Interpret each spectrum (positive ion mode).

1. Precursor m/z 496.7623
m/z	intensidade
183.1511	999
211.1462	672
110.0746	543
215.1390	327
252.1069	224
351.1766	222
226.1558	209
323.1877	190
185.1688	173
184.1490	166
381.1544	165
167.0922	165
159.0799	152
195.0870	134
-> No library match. No formula scored well. Elutes at 2.7 min.

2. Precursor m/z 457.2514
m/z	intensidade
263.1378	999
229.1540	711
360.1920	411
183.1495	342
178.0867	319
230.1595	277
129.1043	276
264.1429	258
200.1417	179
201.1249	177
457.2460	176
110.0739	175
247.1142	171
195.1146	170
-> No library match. No formula scored well. Elutes at 2.9 min.

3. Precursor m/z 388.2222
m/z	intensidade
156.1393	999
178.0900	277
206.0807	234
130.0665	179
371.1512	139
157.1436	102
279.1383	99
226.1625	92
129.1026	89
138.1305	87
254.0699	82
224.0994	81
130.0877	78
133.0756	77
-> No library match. No formula scored well. Fragments with one fitting formula: 130.0877 C6H12NO2+, 130.0665 C9H8N+. Often a marker: 130.0665 (indole methylene); isomers are possible. Elutes at 3.3 min.

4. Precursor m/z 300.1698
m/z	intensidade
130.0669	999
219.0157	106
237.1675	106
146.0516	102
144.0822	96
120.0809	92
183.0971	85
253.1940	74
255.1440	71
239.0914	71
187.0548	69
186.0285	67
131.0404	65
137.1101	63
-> Ion formula probably C17H22N3O2+. (p = 0.59). Elutes at 3.6 min.
Peaks:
- 120.0809 C8H10N+ (loss of C9H12N2O2)
- 130.0669 C9H8N+ (loss of C8H14N2O2)
- 144.0822 C10H10N+ (loss of C7H12N2O2)

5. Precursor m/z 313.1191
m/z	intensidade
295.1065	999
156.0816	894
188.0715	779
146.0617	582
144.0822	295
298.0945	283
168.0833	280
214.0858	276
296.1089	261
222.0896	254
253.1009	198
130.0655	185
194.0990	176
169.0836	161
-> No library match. No formula scored well. Losses from the precursor: C2H4O2 to 253.1009. Fragments with one fitting formula: 156.0816 C11H10N+, 144.0822 C10H10N+, 130.0655 C9H8N+. Often a marker: 130.0655 (indole methylene); isomers are possible. Elutes at 3.7 min.

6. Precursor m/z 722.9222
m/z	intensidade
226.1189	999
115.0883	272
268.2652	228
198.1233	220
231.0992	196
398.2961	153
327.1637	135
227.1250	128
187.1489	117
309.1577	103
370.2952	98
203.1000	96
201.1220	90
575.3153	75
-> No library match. No formula scored well. Fragments with one fitting formula: 115.0883 C5H11N2O+. Elutes at 5.7 min.

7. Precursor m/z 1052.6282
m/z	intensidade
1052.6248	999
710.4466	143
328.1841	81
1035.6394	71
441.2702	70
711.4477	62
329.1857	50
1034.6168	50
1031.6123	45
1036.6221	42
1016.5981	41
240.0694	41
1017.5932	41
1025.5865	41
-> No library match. No formula scored well. Losses from the precursor: H2O to 1034.6168, H2O + NH3 to 1017.5932. Elutes at 7.4 min.

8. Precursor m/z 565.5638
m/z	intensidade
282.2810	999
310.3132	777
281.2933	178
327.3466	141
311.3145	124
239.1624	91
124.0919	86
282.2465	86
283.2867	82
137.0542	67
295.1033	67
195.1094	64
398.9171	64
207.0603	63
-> [M+H]+ of C36H72N2O2; a weak lead is N-[2-(hexadecanoylamino)ethyl]octadecanamide, CCCCCCCCCCCCCCCCCC(=O)NCCNC(=O)CCCCCCCCCCCCCCC or something close to it. A better scan would help confirm this. (p = 0.66). Elutes at 9.0 min.
Chance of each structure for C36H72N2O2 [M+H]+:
- N-[2-(hexadecanoylamino)ethyl]octadecanamide, CCCCCCCCCCCCCCCCCC(=O)NCCNC(=O)CCCCCCCCCCCCCCC: 66%
- other: 34%
Peaks:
- 282.2810 C18H36NO+
- 310.3132 C20H40NO+

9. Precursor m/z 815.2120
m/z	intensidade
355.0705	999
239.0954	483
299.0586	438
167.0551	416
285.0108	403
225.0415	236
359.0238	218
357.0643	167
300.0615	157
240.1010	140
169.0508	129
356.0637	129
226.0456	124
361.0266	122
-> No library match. No formula scored well. Elutes at 9.4 min.

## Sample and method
Organism: Bacillus subtilis
Mass spectrometer: maXis
Run details: genotype: morphotype ML; strain: EA-CB0015
Project: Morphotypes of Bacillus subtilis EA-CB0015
